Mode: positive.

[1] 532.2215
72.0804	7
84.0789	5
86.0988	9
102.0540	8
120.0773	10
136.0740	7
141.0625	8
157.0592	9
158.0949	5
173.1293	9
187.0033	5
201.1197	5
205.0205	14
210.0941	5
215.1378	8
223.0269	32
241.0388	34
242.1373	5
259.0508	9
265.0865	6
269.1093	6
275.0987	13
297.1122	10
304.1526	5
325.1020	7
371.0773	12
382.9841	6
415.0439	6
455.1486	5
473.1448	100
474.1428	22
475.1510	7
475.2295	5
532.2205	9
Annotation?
By mass alone: 158.0949 C11H12N+, 157.0592 C6H9N2O3+, 102.0540 C4H8NO2+, 72.0804 C4H10N+. RT = 176 s

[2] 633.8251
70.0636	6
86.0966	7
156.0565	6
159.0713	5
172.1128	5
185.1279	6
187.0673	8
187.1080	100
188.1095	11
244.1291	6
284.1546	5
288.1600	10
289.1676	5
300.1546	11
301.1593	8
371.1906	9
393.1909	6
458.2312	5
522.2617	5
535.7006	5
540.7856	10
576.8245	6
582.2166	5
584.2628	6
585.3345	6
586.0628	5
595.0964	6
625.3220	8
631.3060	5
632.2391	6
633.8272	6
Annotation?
By mass alone: 86.0966 C5H12N+, 70.0636 C4H8N+. RT = 179 s

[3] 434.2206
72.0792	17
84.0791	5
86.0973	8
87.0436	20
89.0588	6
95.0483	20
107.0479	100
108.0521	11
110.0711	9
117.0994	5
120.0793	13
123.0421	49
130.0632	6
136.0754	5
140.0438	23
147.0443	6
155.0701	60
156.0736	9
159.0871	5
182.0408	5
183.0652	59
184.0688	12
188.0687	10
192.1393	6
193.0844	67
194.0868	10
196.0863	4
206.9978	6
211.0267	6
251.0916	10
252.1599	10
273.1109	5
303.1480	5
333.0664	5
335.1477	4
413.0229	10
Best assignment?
By mass alone: 155.0701 C8H11O3+, 140.0438 C5H6N3O2+, 136.0754 C8H10NO+, 120.0793 C8H10N+, 89.0588 C4H9O2+, 87.0436 C4H7O2+, 84.0791 C5H10N+, 72.0792 C4H10N+. RT = 180 s

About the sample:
Organism or sample type: Homo sapiens
Acquired on: maXis
Preparation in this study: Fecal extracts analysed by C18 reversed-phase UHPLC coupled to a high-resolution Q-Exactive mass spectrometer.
Sample: material: feces; clinical group: ulcerative colitis
Study: IBD Severity Part 2 Human Samples
